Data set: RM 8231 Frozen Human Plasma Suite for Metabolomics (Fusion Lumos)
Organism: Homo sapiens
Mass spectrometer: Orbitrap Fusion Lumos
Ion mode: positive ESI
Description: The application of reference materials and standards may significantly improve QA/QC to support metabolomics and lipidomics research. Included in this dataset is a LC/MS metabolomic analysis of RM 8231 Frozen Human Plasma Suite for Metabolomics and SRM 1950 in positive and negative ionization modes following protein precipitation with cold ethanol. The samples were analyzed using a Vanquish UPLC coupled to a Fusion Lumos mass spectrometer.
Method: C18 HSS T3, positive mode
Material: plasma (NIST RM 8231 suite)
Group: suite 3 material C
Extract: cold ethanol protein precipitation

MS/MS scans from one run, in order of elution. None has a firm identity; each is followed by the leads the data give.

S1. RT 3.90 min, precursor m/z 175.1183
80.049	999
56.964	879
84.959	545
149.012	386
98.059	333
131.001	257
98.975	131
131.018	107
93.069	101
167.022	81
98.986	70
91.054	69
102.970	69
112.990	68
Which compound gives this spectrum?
The ion is C6H15N4O2+. This scan alone may not settle the call. Much of the strong signal is not assigned to this ion.

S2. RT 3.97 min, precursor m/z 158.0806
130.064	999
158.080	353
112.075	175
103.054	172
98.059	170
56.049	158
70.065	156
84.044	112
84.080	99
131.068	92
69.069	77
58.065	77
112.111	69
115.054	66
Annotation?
The ion is C7H12NO3+.

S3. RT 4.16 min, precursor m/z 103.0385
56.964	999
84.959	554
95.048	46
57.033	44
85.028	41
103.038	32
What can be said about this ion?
Best ion formula, uncertain: C4H7O3+. This spectrum alone may not be enough to confirm it. Much of the strong signal is not assigned to this ion.

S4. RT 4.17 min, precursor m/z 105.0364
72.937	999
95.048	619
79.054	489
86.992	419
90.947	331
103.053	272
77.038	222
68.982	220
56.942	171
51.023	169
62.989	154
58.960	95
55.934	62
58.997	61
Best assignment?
Neutral losses: C3H6 to 62.989.

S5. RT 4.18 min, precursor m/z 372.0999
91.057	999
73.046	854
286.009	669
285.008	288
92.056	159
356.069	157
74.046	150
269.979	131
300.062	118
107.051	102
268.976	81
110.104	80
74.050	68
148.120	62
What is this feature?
Reads as siloxane background ion. This scan alone may not settle the call.

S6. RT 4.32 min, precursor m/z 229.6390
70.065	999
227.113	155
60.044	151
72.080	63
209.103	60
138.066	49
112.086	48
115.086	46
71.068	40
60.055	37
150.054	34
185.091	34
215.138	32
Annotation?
Unknown.

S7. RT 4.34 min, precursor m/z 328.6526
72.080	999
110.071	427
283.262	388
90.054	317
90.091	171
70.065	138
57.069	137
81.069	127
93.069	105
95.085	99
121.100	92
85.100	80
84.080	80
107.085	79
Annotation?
Small ions: 121.100 C9H13+, 110.071 C5H8N3+, 107.085 C8H11+, 95.085 C7H11+, 93.069 C7H9+, 90.091 C4H12NO+, 90.054 C3H8NO2+, 85.100 C6H13+, 84.080 C5H10N+, 81.069 C6H9+, 72.080 C4H10N+, 70.065 C4H8N+, 57.069 C4H9+.

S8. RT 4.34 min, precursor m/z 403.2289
288.202	999	C12H26N5O3+
175.118	855	C6H15N4O2+
201.123	635	C9H17N2O3+
403.229	579	precursor
86.096	433	C5H12N+
158.092	244	C6H12N3O2+
70.065	233	C4H8N+
60.055	151
271.175	150	C12H23N4O3+
116.070	142	C5H10NO2+
72.080	114	C4H10N+
254.205	74
112.086	65	C5H10N3+
126.939	62
Annotation?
[M+H]+ of C16H30N6O6; a weak lead is aspartylleucylarginine, CC(C)CC(NC(=O)C(N)CC(=O)O)C(=O)NC(CCCN=C(N)N)C(=O)O or something close to it.
Structure candidates for C16H30N6O6 [M+H]+, most likely first: aspartylleucylarginine, CC(C)CC(NC(=O)C(N)CC(=O)O)C(=O)NC(CCCN=C(N)N)C(=O)O, p=29%; Asp-Ile-Arg, CCC(C)C(NC(=O)C(N)CC(=O)O)C(=O)NC(CCCN=C(N)N)C(=O)O, p=10%; something else, p=61%

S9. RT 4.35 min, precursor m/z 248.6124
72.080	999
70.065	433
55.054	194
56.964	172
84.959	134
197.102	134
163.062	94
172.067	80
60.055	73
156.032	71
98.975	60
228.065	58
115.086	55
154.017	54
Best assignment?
No confident match or formula.

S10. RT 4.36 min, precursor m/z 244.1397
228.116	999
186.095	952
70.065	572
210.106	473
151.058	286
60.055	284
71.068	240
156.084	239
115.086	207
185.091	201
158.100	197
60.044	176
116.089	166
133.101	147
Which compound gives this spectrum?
The ion is C9H18N5O3+. This scan alone may not settle the call. Much of the strong signal is not assigned to this ion.

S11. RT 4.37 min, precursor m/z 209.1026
55.017	999	C3H3O+
96.044	995	C5H6NO+
138.065	570	C6H8N3O+ (C3H5NO lost)
150.054	480	C8H8NO2+ (CH5N3 lost)
60.055	465
114.054	419	C5H8NO2+ (C4H5N3 lost)
106.064	390	C7H8N+
68.049	324	C4H6N+
70.065	305	C4H8N+
166.945	264
184.955	206
53.038	200	C4H5+
112.086	169	C5H10N3+ (C4H3NO2 lost)
56.964	160
Which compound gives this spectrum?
Best ion formula, uncertain: C9H13N4O2+.

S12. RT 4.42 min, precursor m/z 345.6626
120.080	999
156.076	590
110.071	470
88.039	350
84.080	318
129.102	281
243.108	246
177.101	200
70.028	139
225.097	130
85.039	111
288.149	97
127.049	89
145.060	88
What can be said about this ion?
Small ions: 145.060 C5H9N2O3+, 129.102 C6H13N2O+, 127.049 C5H7N2O2+, 120.080 C8H10N+, 110.071 C5H8N3+, 88.039 C3H6NO2+, 85.039 C3H5N2O+, 84.080 C5H10N+, 70.028 C3H4NO+.

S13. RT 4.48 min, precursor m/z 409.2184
225.097	999	C9H13N4O3+
296.134	681
208.071	185	C9H10N3O3+
278.124	137	C14H18N2O4+•
110.071	113	C5H8N3+
197.102	98	C8H13N4O2+
232.118	94	C11H14N5O+
161.018	69	C4H5N2O5+
179.093	62
195.088	58
69.069	55	C5H9+
166.060	50	C7H8N3O2+
152.081	49	C7H10N3O+
167.092	49	C7H11N4O+
What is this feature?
Best ion formula, uncertain: C18H29N6O5+.

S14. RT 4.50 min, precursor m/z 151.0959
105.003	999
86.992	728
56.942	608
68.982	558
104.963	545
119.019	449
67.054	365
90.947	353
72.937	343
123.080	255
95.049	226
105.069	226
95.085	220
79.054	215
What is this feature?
Ion C6H15O4+, likely [M+H]+ of C6H14O4; structure open. Much of the strong signal is not assigned to this ion.

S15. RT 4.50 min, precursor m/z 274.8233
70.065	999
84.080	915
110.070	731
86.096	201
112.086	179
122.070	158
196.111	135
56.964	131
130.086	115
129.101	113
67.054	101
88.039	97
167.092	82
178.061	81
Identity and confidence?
Small ions: 70.065 C4H8N+, 67.054 C5H7+.

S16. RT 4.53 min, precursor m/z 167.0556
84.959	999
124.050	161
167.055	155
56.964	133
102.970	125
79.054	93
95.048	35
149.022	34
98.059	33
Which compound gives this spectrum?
Best ion formula, uncertain: C6H7N4O2+. This scan alone may not settle the call. Much of the strong signal is not assigned to this ion.

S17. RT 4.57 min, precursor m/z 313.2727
57.069	999	C4H9+
71.085	572	C5H11+
313.273	467	precursor
57.033	326	C3H5O+
85.100	325	C6H13+
95.085	289	C7H11+
299.061	191
83.085	188	C6H11+
81.069	187	C6H9+
109.100	139	C8H13+
69.069	135	C5H9+
67.054	123	C5H7+
55.054	112	C4H7+
97.100	75	C7H13+
Which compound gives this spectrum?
A weak lead: MG 16:0, C19H38O4, [M+H-H2O]+.

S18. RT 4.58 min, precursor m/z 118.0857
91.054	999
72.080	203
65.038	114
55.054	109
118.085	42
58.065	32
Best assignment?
The ion is C5H12NO2+.

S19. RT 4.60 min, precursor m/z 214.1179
110.070	999	C5H8N3+
152.081	162	C7H10N3O+ (C2H6O2 lost)
167.092	139
122.070	122	C6H8N3+ (C3H8O3 lost)
208.071	117
179.092	98
197.102	94
86.096	82	C5H12N+
95.060	77	C5H7N2+
60.044	71	C2H6NO+
196.132	67
56.964	63
195.087	60
83.060	58	C4H7N2+
What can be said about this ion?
Best ion formula, uncertain: C9H16N3O3+.
Structure candidates for C9H15N3O3 [M+H]+, most likely first: 2-methoxyethyl (2S)-2-amino-3-(1H-imidazol-5-yl)propanoate, COCCOC(=O)C(N)Cc1cnc[nH]1, p=13%; CC(CO)NC(Cc1cnc[nH]1)C(=O)O, p=7%; NC(Cc1cnc[nH]1)C(=O)OCCCO (in silico), p=7%; something else, p=73%

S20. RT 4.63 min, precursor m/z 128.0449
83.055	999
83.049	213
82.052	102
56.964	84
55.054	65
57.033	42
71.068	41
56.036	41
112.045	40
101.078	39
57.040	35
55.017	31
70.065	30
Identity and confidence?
Small ions: 83.049 C5H7O+, 55.054 C4H7+.

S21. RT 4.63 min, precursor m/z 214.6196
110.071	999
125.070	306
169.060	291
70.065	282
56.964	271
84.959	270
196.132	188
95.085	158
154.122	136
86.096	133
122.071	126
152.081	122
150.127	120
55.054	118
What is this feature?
Unknown.

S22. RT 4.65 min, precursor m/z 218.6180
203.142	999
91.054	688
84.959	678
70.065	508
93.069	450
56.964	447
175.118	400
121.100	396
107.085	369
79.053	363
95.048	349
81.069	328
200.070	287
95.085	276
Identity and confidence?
Unknown.

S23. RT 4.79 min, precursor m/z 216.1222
216.122	999	precursor
198.111	801	C10H16NO3+ (H2O lost)
126.091	627	C7H12NO+ (C3H6O3 lost)
84.959	301
70.065	290	C4H8N+
84.080	268	C5H10N+
56.964	206
71.049	185	C4H7O+
170.096	123
81.033	81	C5H5O+
56.967	79
83.049	75	C5H7O+
100.075	65	C5H10NO+
124.075	65	C7H10NO+ (C3H8O3 lost)
What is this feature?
Ion C10H18NO4+, likely [M+H]+ of C10H17NO4; structure open.

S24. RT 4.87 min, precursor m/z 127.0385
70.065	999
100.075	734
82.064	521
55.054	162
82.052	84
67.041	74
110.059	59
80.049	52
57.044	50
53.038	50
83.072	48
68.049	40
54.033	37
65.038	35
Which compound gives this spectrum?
Small ions: 55.054 C4H7+.

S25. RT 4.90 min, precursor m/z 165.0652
165.066	999	precursor
150.042	562	C7H6N2O2+•
56.942	262
147.055	237	C8H7N2O+ (H2O lost)
119.018	224
105.003	223
104.963	213
86.992	191
120.044	168	C7H6NO+ (CH3NO lost)
90.947	150
137.070	143	C7H9N2O+ (CO lost)
68.982	134
72.937	119
105.044	113	C6H5N2+ (C2H4O2 lost)
Identity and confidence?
Ion C8H9N2O2+, likely [M+H]+ of C8H8N2O2; structure open.

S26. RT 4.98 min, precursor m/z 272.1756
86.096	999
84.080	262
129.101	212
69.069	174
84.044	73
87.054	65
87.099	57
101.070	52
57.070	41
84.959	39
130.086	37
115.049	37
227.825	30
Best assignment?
Small ions: 101.070 C4H9N2O+, 87.054 C3H7N2O+, 86.096 C5H12N+, 84.080 C5H10N+, 84.044 C4H6NO+, 69.069 C5H9+. Tentative formulas, best first: C16H22N3O+ 0.28.

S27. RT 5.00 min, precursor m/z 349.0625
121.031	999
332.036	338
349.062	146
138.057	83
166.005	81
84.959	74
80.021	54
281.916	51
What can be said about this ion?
Neutral losses: NH3 to 332.036. Tentative formulas, best first: C19H13N2O3S+ 0.36.

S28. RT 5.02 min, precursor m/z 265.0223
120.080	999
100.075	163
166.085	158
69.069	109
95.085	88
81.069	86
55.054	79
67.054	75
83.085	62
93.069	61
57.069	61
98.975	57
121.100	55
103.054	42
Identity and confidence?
Small ions: 100.075 C5H10NO+, 57.069 C4H9+, 55.054 C4H7+.

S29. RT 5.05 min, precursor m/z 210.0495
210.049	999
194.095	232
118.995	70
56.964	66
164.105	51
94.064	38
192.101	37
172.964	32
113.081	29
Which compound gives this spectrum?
Unknown.
